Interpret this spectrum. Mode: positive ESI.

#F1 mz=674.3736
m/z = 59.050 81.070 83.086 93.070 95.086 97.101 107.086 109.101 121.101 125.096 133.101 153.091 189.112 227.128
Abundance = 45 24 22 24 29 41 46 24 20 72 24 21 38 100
ion = [C3H7O+] [C6H9+] [C6H11+] [C7H9+] [C7H11+] [C7H13+] [C8H11+] [C8H13+] [C9H13+] [C8H13O+] [C10H13+] [C9H13O2+] [C9H17O4+] [C12H19O4+]
ID: Tentative composition C33H56NO13+. This ion alone may not settle the call. Confidence 0.76. Observed at 4.0 min.

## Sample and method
Source given for the study: environmental samples
MS platform: Q Exactive
Preparation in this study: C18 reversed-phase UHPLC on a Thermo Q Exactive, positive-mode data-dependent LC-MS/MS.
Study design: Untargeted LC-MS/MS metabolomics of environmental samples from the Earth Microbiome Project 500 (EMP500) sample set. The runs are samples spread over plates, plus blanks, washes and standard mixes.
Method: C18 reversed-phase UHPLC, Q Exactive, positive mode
Study: EMP 500 Metabolomics
Keywords: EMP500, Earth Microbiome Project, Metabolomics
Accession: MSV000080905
